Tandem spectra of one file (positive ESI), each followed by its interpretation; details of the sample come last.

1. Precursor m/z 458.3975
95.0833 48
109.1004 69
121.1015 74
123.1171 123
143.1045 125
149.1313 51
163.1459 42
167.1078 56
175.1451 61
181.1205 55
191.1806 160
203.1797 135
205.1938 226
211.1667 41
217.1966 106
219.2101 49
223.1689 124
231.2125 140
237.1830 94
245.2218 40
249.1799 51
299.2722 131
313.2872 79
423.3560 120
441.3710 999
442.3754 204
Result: Likely formula C30H48O2 ([M+NH4]+, ion C30H52NO2+). This scan alone may not settle the call. Retention time: 15.2 min.
Peak formulas, by exact mass: 109.1004 C8H13+; 149.1313 C11H17+; 181.1205 C11H17O2+; 205.1938 C15H25+; 219.2101 C16H27+; 237.1830 C15H25O2+; 299.2722 C22H35+; 313.2872 C23H37+; 441.3710 C30H49O2+

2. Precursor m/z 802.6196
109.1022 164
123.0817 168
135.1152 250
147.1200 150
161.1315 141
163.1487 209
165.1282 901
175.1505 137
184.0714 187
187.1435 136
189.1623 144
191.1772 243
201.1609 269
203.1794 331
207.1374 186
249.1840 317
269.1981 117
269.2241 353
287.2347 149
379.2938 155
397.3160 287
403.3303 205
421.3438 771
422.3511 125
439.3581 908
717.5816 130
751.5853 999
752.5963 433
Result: Low-mass fragments fit 135.1152 C10H15+. Retention time: 15.1 min.

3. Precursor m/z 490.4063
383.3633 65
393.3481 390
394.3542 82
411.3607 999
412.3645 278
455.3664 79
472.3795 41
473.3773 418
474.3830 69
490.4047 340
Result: Candidate ion formulas, none certain: C31H56NOS+ 0.91. Under C31H56NOS+: main product ions: 473.3773 C31H53OS+, 455.3664 C31H51S+, 411.3607 C29H47O+, 393.3481 C29H45+, 383.3633 C28H47+. Losses from the precursor: NH3 to 473.3773. Retention time: 15.0 min.

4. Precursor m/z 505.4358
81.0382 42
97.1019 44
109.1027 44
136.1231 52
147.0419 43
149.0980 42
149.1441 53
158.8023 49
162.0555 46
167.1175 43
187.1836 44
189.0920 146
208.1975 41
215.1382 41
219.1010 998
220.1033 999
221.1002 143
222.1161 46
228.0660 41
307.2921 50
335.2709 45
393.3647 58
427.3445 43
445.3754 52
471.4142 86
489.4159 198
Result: The ion is C31H57N2O3+. This ion alone may not settle the call. Retention time: 15.1 min.

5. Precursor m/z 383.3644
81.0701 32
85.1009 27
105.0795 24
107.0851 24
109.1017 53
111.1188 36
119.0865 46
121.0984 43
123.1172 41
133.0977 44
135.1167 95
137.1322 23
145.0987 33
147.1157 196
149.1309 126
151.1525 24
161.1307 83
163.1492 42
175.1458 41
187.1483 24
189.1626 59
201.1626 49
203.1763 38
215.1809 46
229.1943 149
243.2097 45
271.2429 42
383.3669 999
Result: Low-mass fragments fit 149.1309 C11H17+, 147.1157 C11H15+, 137.1322 C10H17+, 135.1167 C10H15+, 107.0851 C8H11+, 85.1009 C6H13+, 81.0701 C6H9+. Retention time: 15.1 min.

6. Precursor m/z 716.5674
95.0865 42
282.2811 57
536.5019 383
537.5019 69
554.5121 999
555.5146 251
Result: Losses from the precursor: C6H10O5 to 554.5121, C6H12O6 to 536.5019. Retention time: 15.1 min.

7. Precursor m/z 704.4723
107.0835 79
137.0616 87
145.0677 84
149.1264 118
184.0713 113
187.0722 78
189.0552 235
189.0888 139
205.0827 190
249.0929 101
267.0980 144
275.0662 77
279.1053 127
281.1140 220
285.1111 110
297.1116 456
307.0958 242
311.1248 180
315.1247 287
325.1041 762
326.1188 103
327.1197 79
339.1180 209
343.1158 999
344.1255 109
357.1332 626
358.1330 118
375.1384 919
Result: Unassigned. Retention time: 15.1 min.

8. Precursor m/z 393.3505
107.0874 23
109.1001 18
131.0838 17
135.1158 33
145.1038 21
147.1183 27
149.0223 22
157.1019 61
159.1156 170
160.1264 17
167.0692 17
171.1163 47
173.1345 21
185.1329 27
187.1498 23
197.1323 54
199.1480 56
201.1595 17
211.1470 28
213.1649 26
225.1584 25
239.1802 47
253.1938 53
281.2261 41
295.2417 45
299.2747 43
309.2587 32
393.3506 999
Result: The ion is C29H45+. This ion alone may not settle the call. Retention time: 15.0 min.

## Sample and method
Organism: Euphorbia acanthothamnos
Mass spectrometer: maXis
Sample: material: whole plant, pooled specimens; extract: ethyl acetate then acetonitrile; setting: botanical garden greenhouse; method: LC-MS/MS reverse phase C18, ESI positive, qTOF maXis II
Data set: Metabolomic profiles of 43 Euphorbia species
Keywords: Euphorbia, LC-MS
